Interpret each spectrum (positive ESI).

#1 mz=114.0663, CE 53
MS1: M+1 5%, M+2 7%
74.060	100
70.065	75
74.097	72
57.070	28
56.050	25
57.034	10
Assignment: The ion is C4H8N3O+. This scan alone may not settle the call. Eluted at 24.9 min.

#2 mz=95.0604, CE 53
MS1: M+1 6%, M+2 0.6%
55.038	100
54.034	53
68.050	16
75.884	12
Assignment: The ion is C5H7N2+. Some main peaks are unassigned, so the spectrum may be mixed. Eluted at 24.8 min.

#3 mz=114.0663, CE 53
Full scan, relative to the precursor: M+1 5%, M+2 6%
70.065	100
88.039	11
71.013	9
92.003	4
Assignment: Ion C4H8N3O+, likely [M+H]+ of C4H7N3O; structure open. Eluted at 24.7 min.

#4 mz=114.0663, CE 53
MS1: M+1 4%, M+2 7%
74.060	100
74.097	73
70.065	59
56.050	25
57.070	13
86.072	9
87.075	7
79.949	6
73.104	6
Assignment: The ion is C4H8N3O+. This scan alone may not settle the call. Eluted at 24.6 min.

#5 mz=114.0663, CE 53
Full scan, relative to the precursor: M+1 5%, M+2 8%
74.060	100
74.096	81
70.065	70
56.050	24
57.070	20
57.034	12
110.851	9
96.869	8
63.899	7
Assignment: The ion is C4H8N3O+. This scan alone may not settle the call. Eluted at 25.3 min.

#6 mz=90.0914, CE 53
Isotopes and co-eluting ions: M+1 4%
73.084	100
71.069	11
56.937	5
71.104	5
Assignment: Tentative composition C4H12NO+. This scan alone may not settle the call. Some main peaks are unassigned, so the spectrum may be mixed. Eluted at 24.8 min.

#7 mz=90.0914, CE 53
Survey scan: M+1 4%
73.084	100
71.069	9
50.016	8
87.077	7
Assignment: The ion is C4H12NO+. Possibly formed in the source. Some main peaks are unassigned, so the spectrum may be mixed. Eluted at 25.4 min.

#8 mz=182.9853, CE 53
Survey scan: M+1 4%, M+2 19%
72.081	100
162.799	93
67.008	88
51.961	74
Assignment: Reads as inorganic or metal-containing ion. This scan alone may not settle the call. Eluted at 25.1 min.

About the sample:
Acquired on: Thermo Q Exactive Orbitrap
Run type: pooled QC
Sample metadata: treatment group: Quality Control; sample source: Quality Control; chromatography: HILIC; Merck SeQuant ZIC-HILIC (150 x 2.1 mm, 5 µm)
Dataset: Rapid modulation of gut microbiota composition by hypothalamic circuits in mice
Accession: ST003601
